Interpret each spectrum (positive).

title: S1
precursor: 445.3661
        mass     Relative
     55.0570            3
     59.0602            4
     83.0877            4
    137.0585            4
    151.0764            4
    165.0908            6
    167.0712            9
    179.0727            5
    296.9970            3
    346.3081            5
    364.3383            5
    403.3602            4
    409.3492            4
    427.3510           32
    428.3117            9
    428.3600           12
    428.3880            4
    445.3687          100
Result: Ion formula probably C29H49O3+. RT = 225 s

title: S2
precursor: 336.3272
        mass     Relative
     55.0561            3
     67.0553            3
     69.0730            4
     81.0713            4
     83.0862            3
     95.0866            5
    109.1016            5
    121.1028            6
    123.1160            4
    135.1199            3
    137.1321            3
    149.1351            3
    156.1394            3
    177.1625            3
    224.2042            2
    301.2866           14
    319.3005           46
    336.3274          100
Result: Composition C22H42NO+; not identified further. This scan alone may not settle the call. RT = 227 s.
Peak assignments: 336.3274 = C22H42NO+ precursor; 319.3005 = C22H39O+ loss of NH3; 156.1394 = C9H18NO+; 137.1321 = C10H17+; 109.1016 = C8H13+; 95.0866 = C7H11+; 83.0862 = C6H11+; 67.0553 = C5H7+

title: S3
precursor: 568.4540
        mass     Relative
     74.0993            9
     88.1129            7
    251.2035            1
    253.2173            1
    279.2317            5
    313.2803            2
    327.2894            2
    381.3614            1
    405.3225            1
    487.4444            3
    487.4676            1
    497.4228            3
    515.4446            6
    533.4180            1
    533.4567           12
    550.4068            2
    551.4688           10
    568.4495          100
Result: Neutral losses: H2O + NH3 to 533.4180. Small ions: 88.1129 C5H14N+. RT = 228 s

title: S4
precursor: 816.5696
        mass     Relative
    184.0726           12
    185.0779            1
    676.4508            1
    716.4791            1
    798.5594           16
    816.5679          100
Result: Ion formula probably C44H81NO10P+. What was isolated is the M+2 isotope of that ion. RT = 228 s

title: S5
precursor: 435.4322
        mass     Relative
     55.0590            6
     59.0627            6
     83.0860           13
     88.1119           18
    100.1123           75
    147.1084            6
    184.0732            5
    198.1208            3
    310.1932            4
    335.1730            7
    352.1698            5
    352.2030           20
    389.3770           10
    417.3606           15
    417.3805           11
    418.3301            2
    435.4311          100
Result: Ion formula probably C28H55N2O+. This scan alone may not settle the call. RT = 230 s.
Peak assignments: 435.4311 = C28H55N2O+ precursor; 389.3770 = C27H49O+ loss of CH6N2; 100.1123 = C6H14N+; 88.1119 = C5H14N+; 83.0860 = C6H11+

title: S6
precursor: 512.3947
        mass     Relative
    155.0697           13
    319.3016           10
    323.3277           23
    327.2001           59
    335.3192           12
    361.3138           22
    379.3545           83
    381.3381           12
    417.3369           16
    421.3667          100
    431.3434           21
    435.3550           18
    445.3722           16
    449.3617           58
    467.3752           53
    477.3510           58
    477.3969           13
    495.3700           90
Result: Neutral losses: NH3 to 495.3700, CH3NO to 467.3752. RT = 230 s

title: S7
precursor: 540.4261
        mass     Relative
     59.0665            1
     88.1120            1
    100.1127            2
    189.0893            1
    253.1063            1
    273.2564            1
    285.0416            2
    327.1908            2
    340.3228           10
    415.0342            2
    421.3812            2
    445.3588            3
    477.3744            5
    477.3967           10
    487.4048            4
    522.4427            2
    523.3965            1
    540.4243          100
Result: Small ions: 100.1127 C6H14N+, 88.1120 C5H14N+. RT = 230 s

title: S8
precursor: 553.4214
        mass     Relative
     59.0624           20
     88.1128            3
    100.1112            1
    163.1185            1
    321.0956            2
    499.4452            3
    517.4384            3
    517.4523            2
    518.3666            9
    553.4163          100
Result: Small ions: 100.1112 C6H14N+, 88.1128 C5H14N+. RT = 230 s

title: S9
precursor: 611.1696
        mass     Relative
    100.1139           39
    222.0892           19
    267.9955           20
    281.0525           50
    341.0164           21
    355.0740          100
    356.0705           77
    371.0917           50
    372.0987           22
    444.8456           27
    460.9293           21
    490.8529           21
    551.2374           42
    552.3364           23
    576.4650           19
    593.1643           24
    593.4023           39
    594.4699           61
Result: Reads as siloxane background ion. This scan alone may not settle the call. RT = 236 s

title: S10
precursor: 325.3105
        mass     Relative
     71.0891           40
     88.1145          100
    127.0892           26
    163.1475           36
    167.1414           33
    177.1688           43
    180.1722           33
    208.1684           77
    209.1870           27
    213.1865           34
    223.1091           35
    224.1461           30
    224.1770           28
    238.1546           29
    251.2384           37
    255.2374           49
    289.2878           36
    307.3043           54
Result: Ion formula probably C21H41O2+. RT = 240 s

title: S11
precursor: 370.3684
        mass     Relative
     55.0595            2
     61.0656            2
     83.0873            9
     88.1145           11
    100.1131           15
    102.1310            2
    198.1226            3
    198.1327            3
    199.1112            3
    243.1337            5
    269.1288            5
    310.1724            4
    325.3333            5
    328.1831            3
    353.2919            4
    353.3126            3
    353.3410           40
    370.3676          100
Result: Ion formula probably C23H48NO2+. This scan alone may not settle the call. RT = 240 s.
Peak assignments: 370.3676 = C23H48NO2+ precursor; 353.3410 = C23H45O2+ loss of NH3; 100.1131 = C6H14N+; 61.0656 = C3H9O+

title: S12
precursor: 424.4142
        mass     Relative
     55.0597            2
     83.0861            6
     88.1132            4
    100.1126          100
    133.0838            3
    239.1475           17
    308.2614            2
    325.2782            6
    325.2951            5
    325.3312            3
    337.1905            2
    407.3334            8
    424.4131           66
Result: Ion formula probably C27H54NO2+. RT = 240 s.
Peak assignments: 424.4131 = C27H54NO2+ precursor; 100.1126 = C6H14N+; 88.1132 = C5H14N+; 83.0861 = C6H11+

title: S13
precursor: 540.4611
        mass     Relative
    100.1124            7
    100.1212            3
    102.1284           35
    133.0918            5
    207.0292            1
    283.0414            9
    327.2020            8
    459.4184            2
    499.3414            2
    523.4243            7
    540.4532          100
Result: Small ions: 102.1284 C6H16N+, 100.1124 C6H14N+. Ranked ion formulas (unconfirmed): C32H62NO5+, score 0.64. RT = 241 s

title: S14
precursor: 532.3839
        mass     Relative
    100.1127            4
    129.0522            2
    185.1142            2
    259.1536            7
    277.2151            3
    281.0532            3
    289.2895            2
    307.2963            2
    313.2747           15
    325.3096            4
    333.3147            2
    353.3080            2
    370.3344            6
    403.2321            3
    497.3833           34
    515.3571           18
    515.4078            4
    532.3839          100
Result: Neutral losses: NH3 to 515.3571, C6H10O5 to 370.3344. Small ions: 100.1127 C6H14N+. RT = 244 s

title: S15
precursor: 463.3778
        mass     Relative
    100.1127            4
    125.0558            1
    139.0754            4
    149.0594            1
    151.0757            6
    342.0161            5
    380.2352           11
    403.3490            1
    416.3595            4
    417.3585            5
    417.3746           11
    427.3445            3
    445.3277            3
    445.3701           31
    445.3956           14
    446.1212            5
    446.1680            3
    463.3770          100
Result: Ion formula probably C29H51O4+. RT = 247 s

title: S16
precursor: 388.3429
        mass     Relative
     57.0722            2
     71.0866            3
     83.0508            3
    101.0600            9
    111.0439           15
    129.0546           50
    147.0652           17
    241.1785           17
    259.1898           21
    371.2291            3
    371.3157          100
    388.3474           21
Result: Likely Di(2-ethylhexyl) adipate, CCCCC(CC)COC(=O)CCCCC(=O)OCC(CC)CCCC (C22H42O4, [M+NH4]+). RT = 250 s.
Peak assignments: 388.3474 = C22H46NO4+ precursor; 371.3157 = C22H43O4+ loss of NH3; 259.1898 = C14H27O4+ (piece *OC(=O)CCCCC(=O)OCC(CC)CCCC); 147.0652 = C6H11O4+; 129.0546 = C6H9O3+; 111.0439 = C6H7O2+; 101.0600 = C5H9O2+
Structure candidates for C22H42O4 [M+NH4]+, most likely first: 85% Di(2-ethylhexyl) adipate, CCCCC(CC)COC(=O)CCCCC(=O)OCC(CC)CCCC; 7% Dioctyl adipate, CCCCCCCCOC(=O)CCCCC(=O)OCCCCCCCC; 8% other

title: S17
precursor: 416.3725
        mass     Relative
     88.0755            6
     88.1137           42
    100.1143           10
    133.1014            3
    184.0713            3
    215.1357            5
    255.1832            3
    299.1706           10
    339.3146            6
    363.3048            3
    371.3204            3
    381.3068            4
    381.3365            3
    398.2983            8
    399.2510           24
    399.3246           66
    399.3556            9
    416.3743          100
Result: Ion formula probably C24H50NO4+. This scan alone may not settle the call. RT = 251 s

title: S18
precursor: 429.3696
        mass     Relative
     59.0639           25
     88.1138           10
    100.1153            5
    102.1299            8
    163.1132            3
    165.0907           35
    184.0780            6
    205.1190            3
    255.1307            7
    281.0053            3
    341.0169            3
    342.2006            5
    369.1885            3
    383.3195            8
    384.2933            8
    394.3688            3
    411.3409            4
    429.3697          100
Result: Ion formula probably C24H49N2O4+. This ion alone may not settle the call. RT = 251 s

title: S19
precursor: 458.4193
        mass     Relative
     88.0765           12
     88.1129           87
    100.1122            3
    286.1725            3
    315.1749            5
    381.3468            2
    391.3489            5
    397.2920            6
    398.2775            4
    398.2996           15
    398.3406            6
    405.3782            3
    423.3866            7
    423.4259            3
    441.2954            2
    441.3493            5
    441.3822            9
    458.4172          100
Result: Small ions: 88.1129 C5H14N+, 88.0765 C4H10NO+. Ranked ion formulas (unconfirmed): C27H56NO4+, score 0.65. RT = 251 s

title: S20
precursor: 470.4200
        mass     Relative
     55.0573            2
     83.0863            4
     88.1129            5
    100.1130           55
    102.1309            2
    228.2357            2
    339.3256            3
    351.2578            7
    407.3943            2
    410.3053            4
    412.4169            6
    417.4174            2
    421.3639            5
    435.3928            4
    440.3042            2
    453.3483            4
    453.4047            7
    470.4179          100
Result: Ranked ion formulas (unconfirmed): C28H56NO4+, score 0.60. Under C28H56NO4+: assigned ions: 412.4169 C26H54NO2+, 339.3256 C22H43O2+, 100.1130 C6H14N+, 88.1129 C5H14N+, 83.0863 C6H11+. RT = 251 s

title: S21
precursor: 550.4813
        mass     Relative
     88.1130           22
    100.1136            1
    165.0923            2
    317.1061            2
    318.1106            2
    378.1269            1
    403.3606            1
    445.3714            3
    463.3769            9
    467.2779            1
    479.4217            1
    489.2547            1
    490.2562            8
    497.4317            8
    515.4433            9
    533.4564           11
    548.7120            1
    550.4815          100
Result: Neutral losses: NH3 to 533.4564. Small ions: 165.0923 C10H13O2+, 88.1130 C5H14N+. RT = 256 s

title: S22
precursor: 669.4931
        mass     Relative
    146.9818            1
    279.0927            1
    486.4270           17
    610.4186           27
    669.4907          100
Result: A weak lead: SM 30:1;O2, C35H71N2O6P, [M+Na]+. RT = 260 s.
Peak assignments: 669.4907 = C35H71N2NaO6P+ precursor; 610.4186 = C32H62NNaO6P+ loss of C3H9N; 486.4270 = C30H57NNaO2+

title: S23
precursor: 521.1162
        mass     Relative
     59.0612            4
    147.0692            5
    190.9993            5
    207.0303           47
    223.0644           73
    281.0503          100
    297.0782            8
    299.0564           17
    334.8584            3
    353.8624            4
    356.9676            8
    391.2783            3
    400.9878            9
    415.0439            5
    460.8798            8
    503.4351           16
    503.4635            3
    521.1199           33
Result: Reads as siloxane background ion. RT = 260 s

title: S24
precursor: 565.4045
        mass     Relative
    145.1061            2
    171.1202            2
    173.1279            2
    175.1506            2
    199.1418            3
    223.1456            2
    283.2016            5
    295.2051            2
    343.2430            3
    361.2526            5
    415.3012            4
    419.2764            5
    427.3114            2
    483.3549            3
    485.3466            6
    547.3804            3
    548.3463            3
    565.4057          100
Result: Ion formula probably C40H53O2+. This scan alone may not settle the call. RT = 262 s

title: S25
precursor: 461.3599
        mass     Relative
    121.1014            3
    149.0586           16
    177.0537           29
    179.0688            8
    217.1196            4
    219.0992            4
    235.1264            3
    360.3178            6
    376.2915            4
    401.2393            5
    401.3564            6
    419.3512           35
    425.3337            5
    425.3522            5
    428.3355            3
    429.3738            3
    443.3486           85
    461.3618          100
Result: Ion formula probably C29H49O4+. This scan alone may not settle the call. RT = 266 s

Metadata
Run details: method: reversed-phase LC-MS, positive mode, QTOF; run type: pooled QC
Dataset: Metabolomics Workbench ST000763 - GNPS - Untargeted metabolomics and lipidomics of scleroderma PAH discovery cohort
